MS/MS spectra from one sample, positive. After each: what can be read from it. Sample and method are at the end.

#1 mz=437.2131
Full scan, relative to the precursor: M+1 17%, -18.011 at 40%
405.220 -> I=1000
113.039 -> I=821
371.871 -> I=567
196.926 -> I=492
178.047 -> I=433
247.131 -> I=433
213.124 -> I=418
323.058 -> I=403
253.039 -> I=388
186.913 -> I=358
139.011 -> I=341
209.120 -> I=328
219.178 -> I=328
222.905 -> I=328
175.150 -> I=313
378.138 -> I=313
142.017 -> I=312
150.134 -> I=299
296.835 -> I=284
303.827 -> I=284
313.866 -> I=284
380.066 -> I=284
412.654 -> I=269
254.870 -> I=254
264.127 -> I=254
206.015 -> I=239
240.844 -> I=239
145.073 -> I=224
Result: Losses from the precursor: C3H9N to 378.138. Low-mass fragments fit 113.039 C9H5+. Observed at 446 s. CE 15.

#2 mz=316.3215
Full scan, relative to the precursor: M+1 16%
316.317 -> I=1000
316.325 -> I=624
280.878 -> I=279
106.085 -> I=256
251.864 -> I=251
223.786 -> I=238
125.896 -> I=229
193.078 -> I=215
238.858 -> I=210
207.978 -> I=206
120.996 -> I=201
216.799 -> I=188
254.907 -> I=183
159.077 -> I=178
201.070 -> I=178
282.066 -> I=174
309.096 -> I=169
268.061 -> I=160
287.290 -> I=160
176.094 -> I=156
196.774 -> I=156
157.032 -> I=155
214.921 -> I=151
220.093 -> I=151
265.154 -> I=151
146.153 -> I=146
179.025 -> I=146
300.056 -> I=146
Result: Best ion formula, uncertain: C19H42NO2+. This scan alone may not settle the call. Some main peaks are unassigned, so the spectrum may be mixed. Observed at 464 s. CE 15.

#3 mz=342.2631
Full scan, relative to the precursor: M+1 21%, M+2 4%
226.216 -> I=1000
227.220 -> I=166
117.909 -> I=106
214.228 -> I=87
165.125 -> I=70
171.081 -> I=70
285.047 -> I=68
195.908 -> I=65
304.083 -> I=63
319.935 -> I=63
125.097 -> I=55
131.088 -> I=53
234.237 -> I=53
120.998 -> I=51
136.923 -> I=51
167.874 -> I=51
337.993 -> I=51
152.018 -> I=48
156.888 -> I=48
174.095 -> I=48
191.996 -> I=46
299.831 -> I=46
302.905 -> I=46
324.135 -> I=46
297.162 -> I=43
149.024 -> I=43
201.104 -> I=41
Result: Best ion formula, uncertain: C19H36NO4+. (p = 0.73). Observed at 436 s. CE 15.
Annotated peaks: 125.097: C8H13O+ | 171.081: C12H11O+ | 226.216: C14H28NO+

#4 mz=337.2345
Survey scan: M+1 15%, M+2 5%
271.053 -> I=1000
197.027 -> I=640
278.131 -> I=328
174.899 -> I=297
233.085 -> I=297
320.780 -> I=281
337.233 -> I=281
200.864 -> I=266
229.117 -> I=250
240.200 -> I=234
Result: Best ion formula, uncertain: C18H34NaO4+. Observed at 482 s. CE 15.

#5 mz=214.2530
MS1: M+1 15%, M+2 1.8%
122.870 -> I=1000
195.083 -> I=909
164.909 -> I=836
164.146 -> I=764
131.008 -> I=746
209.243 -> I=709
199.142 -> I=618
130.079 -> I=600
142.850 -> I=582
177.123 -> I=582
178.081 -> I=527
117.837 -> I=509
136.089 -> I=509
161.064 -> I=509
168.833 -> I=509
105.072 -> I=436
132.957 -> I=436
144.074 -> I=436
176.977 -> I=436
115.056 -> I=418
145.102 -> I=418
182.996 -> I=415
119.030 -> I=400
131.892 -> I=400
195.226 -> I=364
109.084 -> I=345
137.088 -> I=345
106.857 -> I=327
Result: Best ion formula, uncertain: C14H32N+. Some main peaks are unassigned, so the spectrum may be mixed. Observed at 447 s. CE 15.

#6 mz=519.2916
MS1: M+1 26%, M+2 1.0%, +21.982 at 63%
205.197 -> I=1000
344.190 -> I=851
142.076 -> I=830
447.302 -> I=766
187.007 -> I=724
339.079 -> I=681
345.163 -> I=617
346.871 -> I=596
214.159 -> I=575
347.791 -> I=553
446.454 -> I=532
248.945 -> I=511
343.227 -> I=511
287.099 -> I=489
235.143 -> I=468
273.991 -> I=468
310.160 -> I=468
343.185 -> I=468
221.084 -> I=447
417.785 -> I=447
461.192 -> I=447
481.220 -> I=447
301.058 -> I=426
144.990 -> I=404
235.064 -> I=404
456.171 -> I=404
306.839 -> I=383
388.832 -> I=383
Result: Best ion formula, uncertain: C27H44NaO8+. This scan alone may not settle the call. Some main peaks are unassigned, so the spectrum may be mixed. Observed at 435 s. CE 15.

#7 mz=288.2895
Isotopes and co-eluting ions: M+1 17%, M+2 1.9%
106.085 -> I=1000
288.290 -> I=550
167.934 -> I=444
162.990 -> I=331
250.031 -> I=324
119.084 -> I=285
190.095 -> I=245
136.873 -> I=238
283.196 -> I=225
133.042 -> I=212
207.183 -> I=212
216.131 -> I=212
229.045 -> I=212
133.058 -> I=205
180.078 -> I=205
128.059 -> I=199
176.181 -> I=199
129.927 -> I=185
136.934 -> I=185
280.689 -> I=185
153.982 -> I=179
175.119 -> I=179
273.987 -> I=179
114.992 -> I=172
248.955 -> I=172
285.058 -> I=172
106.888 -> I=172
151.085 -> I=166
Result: Best ion formula, uncertain: C17H38NO2+. Some main peaks are unassigned, so the spectrum may be mixed. Observed at 436 s. CE 15.

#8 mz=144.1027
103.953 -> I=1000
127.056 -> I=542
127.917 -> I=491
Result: Best ion formula, uncertain: C7H14NO2+. Some main peaks are unassigned, so the spectrum may be mixed. The spectrum may be mixed. Observed at 490 s. CE 15.

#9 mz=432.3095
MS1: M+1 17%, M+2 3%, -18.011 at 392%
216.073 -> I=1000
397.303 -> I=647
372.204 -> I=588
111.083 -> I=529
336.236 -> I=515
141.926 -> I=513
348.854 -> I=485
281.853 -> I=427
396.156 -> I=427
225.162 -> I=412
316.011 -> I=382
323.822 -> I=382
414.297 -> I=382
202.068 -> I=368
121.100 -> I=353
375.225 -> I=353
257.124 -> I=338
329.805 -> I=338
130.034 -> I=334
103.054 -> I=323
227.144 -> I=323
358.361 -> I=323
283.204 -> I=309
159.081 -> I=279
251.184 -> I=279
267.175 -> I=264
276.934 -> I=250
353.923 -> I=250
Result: Ion formula C26H42NO4+; adduct and structure open. This scan alone may not settle the call. Some main peaks are unassigned, so the spectrum may be mixed. Observed at 430 s. CE 15.

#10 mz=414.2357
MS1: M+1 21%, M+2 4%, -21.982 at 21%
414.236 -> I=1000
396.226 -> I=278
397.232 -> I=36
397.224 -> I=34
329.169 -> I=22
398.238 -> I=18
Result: Formula candidates: C17H36NO10+ 0.30; C21H33N3NaO4+ 0.25. Losses from the precursor: H2O to 396.226. Observed at 487 s. CE 15.

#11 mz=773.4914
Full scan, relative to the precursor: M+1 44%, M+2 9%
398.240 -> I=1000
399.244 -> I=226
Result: Best ion formula, uncertain: C42H66N6NaO6+. (p = 0.53). Observed at 460 s. CE 15.

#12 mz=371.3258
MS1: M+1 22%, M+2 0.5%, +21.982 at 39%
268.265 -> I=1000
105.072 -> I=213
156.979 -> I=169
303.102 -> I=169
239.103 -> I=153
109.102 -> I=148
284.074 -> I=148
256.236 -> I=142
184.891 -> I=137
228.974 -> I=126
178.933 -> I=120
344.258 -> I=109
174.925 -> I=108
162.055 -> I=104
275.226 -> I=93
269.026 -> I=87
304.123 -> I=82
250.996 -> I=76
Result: Best ion formula, uncertain: C21H43N2O3+. This scan alone may not settle the call. Some main peaks are unassigned, so the spectrum may be mixed. Observed at 477 s. CE 15.

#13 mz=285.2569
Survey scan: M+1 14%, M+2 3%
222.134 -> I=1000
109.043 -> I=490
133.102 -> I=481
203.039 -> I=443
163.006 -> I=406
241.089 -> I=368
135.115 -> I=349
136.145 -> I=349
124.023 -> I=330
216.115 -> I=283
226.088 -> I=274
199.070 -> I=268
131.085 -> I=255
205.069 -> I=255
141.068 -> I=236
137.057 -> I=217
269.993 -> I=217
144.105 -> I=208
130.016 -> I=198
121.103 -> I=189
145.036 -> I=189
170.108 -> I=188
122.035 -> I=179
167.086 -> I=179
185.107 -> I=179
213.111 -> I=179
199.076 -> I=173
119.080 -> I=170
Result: Best ion formula, uncertain: C21H33+. This scan alone may not settle the call. Some main peaks are unassigned, so the spectrum may be mixed. Observed at 432 s. CE 15.

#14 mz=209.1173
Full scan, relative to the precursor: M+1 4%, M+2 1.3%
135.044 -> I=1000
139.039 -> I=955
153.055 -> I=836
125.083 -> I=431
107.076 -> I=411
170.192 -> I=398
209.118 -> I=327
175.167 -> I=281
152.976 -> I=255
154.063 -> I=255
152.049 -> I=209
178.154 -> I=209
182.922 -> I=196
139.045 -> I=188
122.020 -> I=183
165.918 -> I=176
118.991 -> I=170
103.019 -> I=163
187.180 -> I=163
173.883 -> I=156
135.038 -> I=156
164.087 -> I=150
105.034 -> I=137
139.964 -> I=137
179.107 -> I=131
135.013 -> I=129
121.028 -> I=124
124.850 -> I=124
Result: Best ion formula, uncertain: C12H17O3+. Some main peaks are unassigned, so the spectrum may be mixed. Observed at 455 s. CE 15.

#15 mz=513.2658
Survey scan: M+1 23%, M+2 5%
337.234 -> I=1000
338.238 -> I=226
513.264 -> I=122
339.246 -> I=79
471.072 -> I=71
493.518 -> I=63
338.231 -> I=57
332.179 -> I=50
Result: Likely formula C24H42O10 ([M+Na]+, ion C24H42NaO10+). Likely class: Fatty Acyls. This scan alone may not settle the call. (p = 0.74). Observed at 431 s. CE 15.
Ranked candidates for C24H42O10 [M+Na]+: 10-Hydroxy-octadec-12Z-enoate-9-glucuronide, CCCCCC=CCC(O)C(CCCCCCCC(=O)O)OC1OC(C(=O)O)C(O)C(O)C1O (0.06) | 9-Hydroxy-10-O-glucuronoside-12Z-octadecenoate, CCCCCC=CCC(OC1OC(C(=O)O)C(O)C(O)C1O)C(O)CCCCCCCC(=O)O (0.05) | 12-Hydroxy-13-O-glucuronoside-octadec-9Z-enoate, CCCCCC(O)C(CC=CCCCCCCCC(=O)O)OC1OC(C(=O)O)C(O)C(O)C1O (0.04) | 12-O-Glucuronoside-13-hydroxyoctadec-9Z-enoate, CCCCCC(OC1OC(C(=O)O)C(O)C(O)C1O)C(O)CC=CCCCCCCCC(=O)O (0.04) | something else (0.81)
Annotated peaks: 337.234: C18H34NaO4+ | 513.264: C24H42NaO10+ precursor

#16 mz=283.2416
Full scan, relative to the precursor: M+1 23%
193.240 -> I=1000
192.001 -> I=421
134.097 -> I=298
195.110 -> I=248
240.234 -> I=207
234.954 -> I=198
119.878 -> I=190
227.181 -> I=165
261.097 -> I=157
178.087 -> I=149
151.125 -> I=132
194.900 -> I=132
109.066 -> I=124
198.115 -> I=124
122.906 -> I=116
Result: Best ion formula, uncertain: C21H31+. Another ion of the same compound would help confirm this. Some main peaks are unassigned, so the spectrum may be mixed. Observed at 441 s. CE 15.

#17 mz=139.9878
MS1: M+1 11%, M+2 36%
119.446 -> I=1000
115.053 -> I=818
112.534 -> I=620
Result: Likely inorganic or metal-containing ion. This scan alone may not settle the call. (p = 0.78). Observed at 456 s. CE 15.

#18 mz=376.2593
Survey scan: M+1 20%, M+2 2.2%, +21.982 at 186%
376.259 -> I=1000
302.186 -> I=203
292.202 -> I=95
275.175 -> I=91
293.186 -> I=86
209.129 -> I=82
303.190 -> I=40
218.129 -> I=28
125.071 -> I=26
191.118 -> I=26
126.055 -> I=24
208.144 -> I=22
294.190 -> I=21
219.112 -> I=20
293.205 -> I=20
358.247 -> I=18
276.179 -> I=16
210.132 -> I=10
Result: Likely CC(C)(C)C(=O)Nc1cc(NC(=O)C(C)(C)C)cc(NC(=O)C(C)(C)C)c1 (C21H33N3O3, [M+H]+). (p = 0.70). Observed at 459 s. CE 15.
Ranked candidates for C21H33N3O3 [M+H]+: CC(C)(C)C(=O)Nc1cc(NC(=O)C(C)(C)C)cc(NC(=O)C(C)(C)C)c1 (0.70) | something else (0.30)
Annotated peaks: 125.071: C6H9N2O+ | 126.055: C6H8NO2+ | 191.118: C11H15N2O+ | 208.144: C11H18N3O+ | 209.129: C11H17N2O2+ | 218.129: C12H16N3O+ | 219.112: C12H15N2O2+ | 275.175: C16H23N2O2+ (piece *c1cc(NC(=O)C(C)(C)C)cc(NC(=O)C(C)(C)C)c1) | 292.202: C16H26N3O2+ (piece *Nc1cc(NC(=O)C(C)(C)C)cc(NC(=O)C(C)(C)C)c1) | 293.186: C16H25N2O3+ (C5H9N lost) | 302.186: C17H24N3O2+ (C4H10O lost) | 358.247: C21H32N3O2+ (H2O lost) | 376.259: C21H34N3O3+ precursor

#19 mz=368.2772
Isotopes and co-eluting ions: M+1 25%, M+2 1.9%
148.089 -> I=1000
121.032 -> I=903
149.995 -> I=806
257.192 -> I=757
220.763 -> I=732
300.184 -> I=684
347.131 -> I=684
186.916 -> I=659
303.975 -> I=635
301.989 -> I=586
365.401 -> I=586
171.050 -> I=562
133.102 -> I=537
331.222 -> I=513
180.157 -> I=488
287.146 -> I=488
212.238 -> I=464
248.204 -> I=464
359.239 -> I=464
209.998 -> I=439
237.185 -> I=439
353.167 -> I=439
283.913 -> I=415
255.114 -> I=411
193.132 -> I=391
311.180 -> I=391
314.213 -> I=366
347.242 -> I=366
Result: Best ion formula, uncertain: C21H38NO4+. This scan alone may not settle the call. Some main peaks are unassigned, so the spectrum may be mixed. Observed at 448 s. CE 15.

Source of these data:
Acquired on: Waters SYNAPT G2-S
